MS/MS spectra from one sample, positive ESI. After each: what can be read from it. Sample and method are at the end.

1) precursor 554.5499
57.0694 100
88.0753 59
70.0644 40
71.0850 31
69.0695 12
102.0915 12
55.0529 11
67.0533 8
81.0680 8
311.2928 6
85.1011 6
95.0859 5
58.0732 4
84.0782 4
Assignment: Tentative composition C35H72NO3+. Estimated probability 0.88. RT = 137 s.
Peak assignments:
  311.2928 C20H39O2+
  95.0859 C7H11+
  85.1011 C6H13+
  81.0680 C6H9+
  71.0850 C5H11+
  69.0695 C5H9+
  67.0533 C5H7+
  57.0694 C4H9+
  55.0529 C4H7+

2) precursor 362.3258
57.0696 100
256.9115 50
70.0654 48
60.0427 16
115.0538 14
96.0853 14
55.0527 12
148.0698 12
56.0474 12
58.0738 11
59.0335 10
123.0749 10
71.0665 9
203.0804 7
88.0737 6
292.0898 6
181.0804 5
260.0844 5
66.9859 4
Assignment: Tentative composition C20H44NO4+. Estimated probability 0.83. RT = 124 s.
Peak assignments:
  70.0654 C4H8N+
  60.0427 C2H6NO+
  57.0696 C4H9+
  55.0527 C4H7+

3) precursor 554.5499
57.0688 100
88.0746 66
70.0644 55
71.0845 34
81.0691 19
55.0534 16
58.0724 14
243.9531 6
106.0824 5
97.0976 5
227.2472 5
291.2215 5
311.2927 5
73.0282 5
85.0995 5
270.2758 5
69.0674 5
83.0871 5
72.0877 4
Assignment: Tentative composition C35H72NO3+. Estimated probability 0.88. RT = 126 s.
Peak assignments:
  311.2927 C20H39O2+
  270.2758 C17H36NO+
  85.0995 C6H13+
  81.0691 C6H9+
  73.0282 C3H5O2+
  71.0845 C5H11+
  57.0688 C4H9+
  55.0534 C4H7+

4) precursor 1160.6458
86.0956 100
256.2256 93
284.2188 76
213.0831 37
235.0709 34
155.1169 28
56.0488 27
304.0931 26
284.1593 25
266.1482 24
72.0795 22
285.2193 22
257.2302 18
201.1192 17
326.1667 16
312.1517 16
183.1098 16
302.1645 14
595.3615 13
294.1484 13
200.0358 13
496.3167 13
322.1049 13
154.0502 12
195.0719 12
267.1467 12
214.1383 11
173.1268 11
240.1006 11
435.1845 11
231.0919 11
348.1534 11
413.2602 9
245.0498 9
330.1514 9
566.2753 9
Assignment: Fragments with one fitting formula: 86.0956 C5H12N+, 72.0795 C4H10N+, 56.0488 C3H6N+. Possible markers: 86.0956 (leucine or isoleucine immonium). RT = 134 s

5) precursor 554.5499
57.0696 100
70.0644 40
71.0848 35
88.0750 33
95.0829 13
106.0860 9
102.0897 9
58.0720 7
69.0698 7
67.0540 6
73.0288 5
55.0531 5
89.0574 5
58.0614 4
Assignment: Tentative composition C35H72NO3+. Estimated probability 0.88. RT = 132 s.
Peak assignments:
  73.0288 C3H5O2+
  71.0848 C5H11+
  69.0698 C5H9+
  67.0540 C5H7+
  57.0696 C4H9+
  55.0531 C4H7+

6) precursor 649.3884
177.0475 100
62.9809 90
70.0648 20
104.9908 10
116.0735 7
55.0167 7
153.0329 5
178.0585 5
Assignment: Fragments with one fitting formula: 70.0648 C4H8N+, 55.0167 C3H3O+. Possible markers: 70.0648 (proline immonium). RT = 136 s

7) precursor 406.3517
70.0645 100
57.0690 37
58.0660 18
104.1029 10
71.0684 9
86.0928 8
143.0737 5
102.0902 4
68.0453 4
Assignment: Tentative composition C22H48NO5+. Estimated probability 0.54. RT = 122 s.
Ranked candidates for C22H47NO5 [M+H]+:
  CCCCCCCCCCCCN(CCO)CCOCCOCCOCCO 32%
  not listed 68%
Peak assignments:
  102.0902 C5H12NO+
  70.0645 C4H8N+
  58.0660 C3H8N+
  57.0690 C4H9+

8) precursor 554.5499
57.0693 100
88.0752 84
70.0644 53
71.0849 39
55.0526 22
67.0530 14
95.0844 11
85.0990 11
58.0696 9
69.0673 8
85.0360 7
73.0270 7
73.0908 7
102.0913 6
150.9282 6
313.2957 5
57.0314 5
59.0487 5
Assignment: Tentative composition C35H72NO3+. Estimated probability 0.88. RT = 133 s.
Peak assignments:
  95.0844 C7H11+
  73.0270 C3H5O2+
  71.0849 C5H11+
  67.0530 C5H7+
  59.0487 C3H7O+
  57.0693 C4H9+
  55.0526 C4H7+

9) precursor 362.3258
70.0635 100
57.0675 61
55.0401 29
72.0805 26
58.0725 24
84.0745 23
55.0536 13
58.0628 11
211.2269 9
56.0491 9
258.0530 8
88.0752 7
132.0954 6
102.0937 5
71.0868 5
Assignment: Likely formula C20H43NO4 ([M+H]+, ion C20H44NO4+). Estimated probability 0.89. RT = 122 s.
Ranked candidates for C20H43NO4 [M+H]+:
  CCCCCCCCCCCCN(CCOCCO)CCOCCO 22%
  CCCCCCCCCCCCOCCOCCN(CCO)CCO (in silico) 5%
  not listed 73%
Peak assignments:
  88.0752 C4H10NO+
  72.0805 C4H10N+
  71.0868 C5H11+
  70.0635 C4H8N+
  56.0491 C3H6N+
  55.0536 C4H7+

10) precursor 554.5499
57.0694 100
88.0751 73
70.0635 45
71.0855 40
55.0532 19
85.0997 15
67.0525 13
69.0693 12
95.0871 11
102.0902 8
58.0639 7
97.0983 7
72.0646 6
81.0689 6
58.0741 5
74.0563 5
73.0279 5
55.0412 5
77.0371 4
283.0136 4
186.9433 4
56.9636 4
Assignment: Tentative composition C35H72NO3+. Estimated probability 0.88. RT = 131 s.
Peak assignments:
  85.0997 C6H13+
  81.0689 C6H9+
  77.0371 C6H5+
  73.0279 C3H5O2+
  71.0855 C5H11+
  69.0693 C5H9+
  67.0525 C5H7+
  57.0694 C4H9+
  55.0532 C4H7+

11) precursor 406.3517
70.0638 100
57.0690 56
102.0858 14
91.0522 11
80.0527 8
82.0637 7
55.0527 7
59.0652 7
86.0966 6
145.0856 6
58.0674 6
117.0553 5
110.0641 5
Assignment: Tentative composition C22H48NO5+. Estimated probability 0.54. RT = 123 s.
Ranked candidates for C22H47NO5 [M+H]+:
  CCCCCCCCCCCCN(CCO)CCOCCOCCOCCO 32%
  not listed 68%
Peak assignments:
  145.0856 C7H13O3+
  117.0553 C5H9O3+
  86.0966 C5H12N+
  82.0637 C5H8N+
  70.0638 C4H8N+
  57.0690 C4H9+
  55.0527 C4H7+

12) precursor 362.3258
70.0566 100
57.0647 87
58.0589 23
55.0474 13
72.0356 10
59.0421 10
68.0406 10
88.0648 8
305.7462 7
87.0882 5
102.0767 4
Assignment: Ion formula C20H44NO4+; adduct and structure open. This scan alone may not settle the call. Much of the strong signal is not assigned to this ion. RT = 121 s

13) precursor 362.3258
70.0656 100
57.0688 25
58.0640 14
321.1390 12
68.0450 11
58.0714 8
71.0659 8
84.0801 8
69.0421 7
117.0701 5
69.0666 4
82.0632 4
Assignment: Likely formula C20H43NO4 ([M+H]+, ion C20H44NO4+). Class: Organonitrogen compounds. Estimated probability 0.81. RT = 122 s.
Peak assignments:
  117.0701 C9H9+
  84.0801 C5H10N+
  82.0632 C5H8N+
  70.0656 C4H8N+
  58.0640 C3H8N+
  57.0688 C4H9+

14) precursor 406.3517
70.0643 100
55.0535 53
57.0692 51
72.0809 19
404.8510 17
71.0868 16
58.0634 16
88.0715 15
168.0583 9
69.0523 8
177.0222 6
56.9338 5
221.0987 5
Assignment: Tentative composition C22H48NO5+. Estimated probability 0.54. RT = 122 s.
Ranked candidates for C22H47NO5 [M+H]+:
  CCCCCCCCCCCCN(CCO)CCOCCOCCOCCO 32%
  not listed 68%
Peak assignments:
  72.0809 C4H10N+
  71.0868 C5H11+
  70.0643 C4H8N+
  58.0634 C3H8N+
  57.0692 C4H9+
  55.0535 C4H7+

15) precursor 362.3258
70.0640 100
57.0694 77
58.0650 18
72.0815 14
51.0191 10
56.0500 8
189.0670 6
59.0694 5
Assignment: Tentative composition C20H44NO4+. Estimated probability 0.57. RT = 123 s.
Ranked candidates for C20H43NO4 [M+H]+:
  CCCCCCCCCCCCN(CCOCCO)CCOCCO 13%
  not listed 87%
Peak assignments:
  72.0815 C4H10N+
  70.0640 C4H8N+
  58.0650 C3H8N+
  57.0694 C4H9+
  56.0500 C3H6N+

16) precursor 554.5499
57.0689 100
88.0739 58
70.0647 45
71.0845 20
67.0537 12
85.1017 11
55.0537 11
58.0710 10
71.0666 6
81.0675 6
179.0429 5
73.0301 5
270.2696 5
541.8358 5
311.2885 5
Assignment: Tentative composition C35H72NO3+. Estimated probability 0.88. RT = 127 s.
Peak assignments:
  85.1017 C6H13+
  71.0845 C5H11+
  67.0537 C5H7+
  57.0689 C4H9+
  55.0537 C4H7+

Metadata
Organism: Antarctic bacteria
Acquired on: Agilent QTOF
Preparation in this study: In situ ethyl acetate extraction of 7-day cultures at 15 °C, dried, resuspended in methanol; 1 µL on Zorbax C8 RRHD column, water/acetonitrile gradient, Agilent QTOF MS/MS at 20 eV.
Treatment: lipopolysaccharide (LPS)
Medium: M2
Study: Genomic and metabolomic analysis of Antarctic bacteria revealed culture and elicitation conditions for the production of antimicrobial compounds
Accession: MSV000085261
